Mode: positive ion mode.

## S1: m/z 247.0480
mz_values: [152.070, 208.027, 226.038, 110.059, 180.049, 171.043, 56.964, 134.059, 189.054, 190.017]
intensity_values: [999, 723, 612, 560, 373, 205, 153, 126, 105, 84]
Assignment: Likely calcium adduct ion: CaC8H15O6+. tR 5.9 min.

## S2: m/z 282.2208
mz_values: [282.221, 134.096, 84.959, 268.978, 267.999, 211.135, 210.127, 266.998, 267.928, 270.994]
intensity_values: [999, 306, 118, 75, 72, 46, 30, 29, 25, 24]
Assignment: Ion formula C20H28N+; adduct and structure open. tR 5.8 min.

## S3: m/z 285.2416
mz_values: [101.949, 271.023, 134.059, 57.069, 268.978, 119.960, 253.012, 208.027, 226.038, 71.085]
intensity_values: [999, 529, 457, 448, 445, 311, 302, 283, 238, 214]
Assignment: Ion formula C17H33O3+; adduct and structure open. A better scan would help confirm this. Some main peaks are unassigned, so the spectrum may be mixed. tR 5.8 min.

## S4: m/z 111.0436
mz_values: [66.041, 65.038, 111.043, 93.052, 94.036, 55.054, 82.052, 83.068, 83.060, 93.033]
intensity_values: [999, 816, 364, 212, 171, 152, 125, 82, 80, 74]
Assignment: C6H7O2+; most likely C6H6O2 as [M+H]+. No structure assigned. tR 5.8 min.

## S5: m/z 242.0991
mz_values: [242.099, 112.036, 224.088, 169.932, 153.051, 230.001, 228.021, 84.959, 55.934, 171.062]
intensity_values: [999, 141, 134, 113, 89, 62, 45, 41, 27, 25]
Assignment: Likely pantothenic acid, CC(C)(CO)C(O)C(=O)NCCC(=O)O (C9H17NO5, [M+Na]+). Likely class: Organooxygen compounds. tR 5.8 min.
Chance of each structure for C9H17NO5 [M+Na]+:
pantothenic acid, CC(C)(CO)C(O)C(=O)NCCC(=O)O (0.74)
CC(C)(CO)C(O)C(=O)OCCC(N)=O (0.04)
none of these (0.22)
Annotated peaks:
m/z 242.099 C9H17NNaO5+ precursor
m/z 224.088 C9H15NNaO4+ (H2O lost)
m/z 171.062 C6H12NaO4+ (C3H5NO lost)
m/z 153.051 C6H10NaO3+ (C3H7NO2 lost)
m/z 112.036 C3H7NNaO2+ (C6H10O3 lost)

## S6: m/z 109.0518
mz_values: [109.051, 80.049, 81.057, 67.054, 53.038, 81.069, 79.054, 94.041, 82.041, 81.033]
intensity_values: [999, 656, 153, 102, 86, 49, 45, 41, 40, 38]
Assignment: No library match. No formula scored well. Mass differences fit CO to 81.057. By mass alone: 81.033 C5H5O+, 80.049 C5H6N+, 79.054 C6H7+, 67.054 C5H7+, 53.038 C4H5+. tR 5.9 min.

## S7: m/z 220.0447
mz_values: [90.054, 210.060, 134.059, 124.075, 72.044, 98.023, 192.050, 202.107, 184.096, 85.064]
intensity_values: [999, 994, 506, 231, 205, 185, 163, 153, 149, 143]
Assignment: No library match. No formula scored well. Mass differences fit CO to 192.050. By mass alone: 98.023 C4H4NO2+, 90.054 C3H8NO2+, 72.044 C3H6NO+. tR 5.9 min.

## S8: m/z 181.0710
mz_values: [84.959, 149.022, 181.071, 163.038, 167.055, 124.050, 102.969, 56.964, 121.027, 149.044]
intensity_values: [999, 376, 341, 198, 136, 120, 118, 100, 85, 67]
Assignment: Ion formula probably C7H9N4O2+. A better scan would help confirm this. Some main peaks are unassigned, so the spectrum may be mixed. tR 5.8 min.

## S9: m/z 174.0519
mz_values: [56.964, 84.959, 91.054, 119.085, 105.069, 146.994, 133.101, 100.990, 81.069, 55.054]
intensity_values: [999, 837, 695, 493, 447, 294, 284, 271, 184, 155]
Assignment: Ion formula probably C8H9NNaO2+. Some main peaks are unassigned, so the spectrum may be mixed. tR 5.8 min.

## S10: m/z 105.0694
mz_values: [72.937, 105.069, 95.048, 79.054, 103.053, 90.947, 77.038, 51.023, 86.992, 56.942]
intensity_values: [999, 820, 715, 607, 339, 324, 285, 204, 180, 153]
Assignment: Ion formula probably C8H9+. tR 5.8 min.

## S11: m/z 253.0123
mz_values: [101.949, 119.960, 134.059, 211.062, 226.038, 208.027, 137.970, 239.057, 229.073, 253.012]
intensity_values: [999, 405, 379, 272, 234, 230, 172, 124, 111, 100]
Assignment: Likely calcium adduct ion: CaC8H9N2O5+. tR 5.9 min.

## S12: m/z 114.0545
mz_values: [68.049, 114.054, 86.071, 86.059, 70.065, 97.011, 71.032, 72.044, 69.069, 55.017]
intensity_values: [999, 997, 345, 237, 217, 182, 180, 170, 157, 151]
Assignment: C5H8NO2+; most likely C5H7NO2 as [M+H]+. No structure assigned. tR 5.8 min.
Annotated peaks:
m/z 114.054 C5H8NO2+ precursor
m/z 86.059 C4H8NO+ (CO lost)
m/z 72.044 C3H6NO+ (C2H2O lost)
m/z 70.065 C4H8N+ (CO2 lost)
m/z 68.049 C4H6N+ (CH2O2 lost)
m/z 55.017 C3H3O+ (C2H5NO lost)

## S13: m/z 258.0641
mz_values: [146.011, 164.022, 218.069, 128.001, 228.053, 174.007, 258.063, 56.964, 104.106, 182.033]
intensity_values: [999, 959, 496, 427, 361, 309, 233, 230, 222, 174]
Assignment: Likely calcium adduct ion: CaC9H16NO5+. tR 5.8 min.

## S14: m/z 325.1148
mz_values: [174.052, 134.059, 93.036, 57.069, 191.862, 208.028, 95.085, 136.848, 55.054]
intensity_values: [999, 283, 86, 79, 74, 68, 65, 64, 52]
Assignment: Likely Acetaminophen, CC(=O)Nc1ccc(O)cc1 (C8H9NO2, [2M+Na]+). Another ion of the same compound would help confirm this. tR 5.8 min.
Annotated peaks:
m/z 174.052 C8H9NNaO2+ (C8H9NO2 lost)
m/z 134.059 C8H8NO+ (C8H10NNaO3 lost)
m/z 95.085 C7H11+
m/z 57.069 C4H9+
m/z 55.054 C4H7+

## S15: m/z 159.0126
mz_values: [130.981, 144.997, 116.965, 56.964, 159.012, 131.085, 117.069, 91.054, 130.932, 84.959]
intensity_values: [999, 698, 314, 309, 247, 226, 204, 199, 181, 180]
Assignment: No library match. No formula scored well. Mass differences fit C2H4 to 130.981, C3H6 to 116.965. tR 5.8 min.

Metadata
Sample origin: Homo sapiens
Instrument: Orbitrap Fusion Lumos
Method: C18 HSS T3, positive mode
Group: suite 2 material C
Extract: cold ethanol protein precipitation
Material: plasma (NIST RM 8231 suite)
Data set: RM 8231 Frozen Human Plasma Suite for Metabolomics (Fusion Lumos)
